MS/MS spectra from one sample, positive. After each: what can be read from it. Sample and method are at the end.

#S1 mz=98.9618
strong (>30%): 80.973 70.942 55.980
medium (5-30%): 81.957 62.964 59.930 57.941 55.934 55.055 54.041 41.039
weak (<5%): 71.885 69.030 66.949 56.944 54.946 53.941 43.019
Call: Reads as inorganic or metal-containing ion. (p = 0.80).

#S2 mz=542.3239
strong (>30%): 542.321 [C26H50NNaO7P+ precursor] 483.248 [C23H41NaO7P+ loss of C3H9N] 104.107 [C5H14NO+]
medium (5-30%): 484.250 146.981 [C2H5NaO4P+] 86.096 [C5H12N+]
weak (<5%): 490.319 439.223 337.275 277.974 249.186 201.901 184.071 105.109 81.068 60.080 41.039 40.960
Call: Ion C26H50NNaO7P+, likely [M+Na]+ of C26H50NO7P; structure open. Class: Glycerophospholipids. (p = 0.97).

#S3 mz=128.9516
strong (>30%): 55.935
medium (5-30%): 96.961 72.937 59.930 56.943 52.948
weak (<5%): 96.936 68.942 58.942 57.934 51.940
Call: Reads as inorganic or metal-containing ion. (p = 0.80).

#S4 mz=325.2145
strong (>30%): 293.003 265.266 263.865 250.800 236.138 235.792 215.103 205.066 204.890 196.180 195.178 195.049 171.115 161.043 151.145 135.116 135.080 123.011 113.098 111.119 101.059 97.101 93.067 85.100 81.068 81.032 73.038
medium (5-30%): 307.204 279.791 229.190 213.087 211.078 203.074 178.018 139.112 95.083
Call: [M+Na]+ of C20H30O2; best candidate, uncertain: Methyltestosterone, CC12CCC(=O)C=C1CCC1C2CCC2(C)C1CCC2(C)O. Much of the strong signal is not assigned to this ion.

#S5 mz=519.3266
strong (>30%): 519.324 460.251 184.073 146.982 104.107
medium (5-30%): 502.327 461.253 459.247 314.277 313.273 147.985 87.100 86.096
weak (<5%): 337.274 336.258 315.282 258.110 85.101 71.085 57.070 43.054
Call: The ion is C24H50NNaO7P+. What was isolated is the M+1 isotope of that ion. (p = 0.96).

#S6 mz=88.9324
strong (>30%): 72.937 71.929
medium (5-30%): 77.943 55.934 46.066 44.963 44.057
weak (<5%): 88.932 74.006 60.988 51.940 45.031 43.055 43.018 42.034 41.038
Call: Reads as inorganic or metal-containing ion. (p = 0.80).

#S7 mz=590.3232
strong (>30%): 590.320 [C30H50NNaO7P+ precursor] 531.248 [C27H41NaO7P+ loss of C3H9N] 104.107 [C5H14NO+]
medium (5-30%): 532.251 86.097 [C5H12N+]
weak (<5%): 407.253 146.982 [C2H5NaO4P+] 105.110
Call: Tentatively the lipid LPC 22:6 (C30H50NO7P, [M+Na]+). (p = 0.68).

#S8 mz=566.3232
strong (>30%): 566.322 [C28H50NNaO7P+ precursor] 507.249 [C25H41NaO7P+ loss of C3H9N] 104.107 [C5H14NO+]
medium (5-30%): 508.251 146.982 [C2H5NaO4P+] 86.096 [C5H12N+]
weak (<5%): 105.110
Call: Likely the lipid LPC 20:4 (C28H50NO7P, [M+Na]+). (p = 0.89).

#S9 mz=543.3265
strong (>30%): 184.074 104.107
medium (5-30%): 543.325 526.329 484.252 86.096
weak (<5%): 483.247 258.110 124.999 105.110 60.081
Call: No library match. Formula: undetermined. By mass alone: 104.107 C5H14NO+, 86.096 C5H12N+. Often a marker: 104.107 (choline); isomers are possible.

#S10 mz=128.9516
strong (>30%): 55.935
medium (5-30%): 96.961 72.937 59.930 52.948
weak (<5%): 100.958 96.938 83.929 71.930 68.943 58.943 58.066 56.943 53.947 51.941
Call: Reads as inorganic or metal-containing ion. (p = 0.80).

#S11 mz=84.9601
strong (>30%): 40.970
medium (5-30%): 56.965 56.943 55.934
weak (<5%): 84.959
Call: Reads as inorganic or metal-containing ion. (p = 0.80).

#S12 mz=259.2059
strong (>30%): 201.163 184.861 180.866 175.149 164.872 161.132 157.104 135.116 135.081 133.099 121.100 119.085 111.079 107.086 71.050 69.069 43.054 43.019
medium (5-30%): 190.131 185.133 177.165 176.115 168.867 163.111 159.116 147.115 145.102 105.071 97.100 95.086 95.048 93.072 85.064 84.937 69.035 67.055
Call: The ion is C18H27O+.

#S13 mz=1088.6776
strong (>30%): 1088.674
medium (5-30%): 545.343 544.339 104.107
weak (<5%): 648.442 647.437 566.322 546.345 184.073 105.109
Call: The ion is C56H101N2O14P2+. What was isolated is the M+1 isotope of that ion.

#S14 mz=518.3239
strong (>30%): 518.322 [C24H50NNaO7P+ precursor] 459.248 [C21H41NaO7P+ loss of C3H9N] 313.273 [C19H37O3+] 146.982 [C2H5NaO4P+]
medium (5-30%): 460.251 86.096 [C5H12N+]
weak (<5%): 335.255 314.276 104.107 85.101 71.086 57.070
Call: Likely the lipid LPC 16:0 (C24H50NO7P, [M+Na]+). (p = 0.70).

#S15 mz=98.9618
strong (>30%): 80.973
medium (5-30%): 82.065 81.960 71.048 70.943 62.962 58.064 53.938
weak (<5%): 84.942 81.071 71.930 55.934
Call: Reads as inorganic or metal-containing ion. (p = 0.80).

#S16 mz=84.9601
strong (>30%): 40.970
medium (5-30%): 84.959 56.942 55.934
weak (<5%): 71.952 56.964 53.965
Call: Reads as inorganic or metal-containing ion. (p = 0.80).

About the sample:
Species: Homo sapiens
Acquired on: 6545 Q-TOF LC/MS
Dose: 15 uL injection
Data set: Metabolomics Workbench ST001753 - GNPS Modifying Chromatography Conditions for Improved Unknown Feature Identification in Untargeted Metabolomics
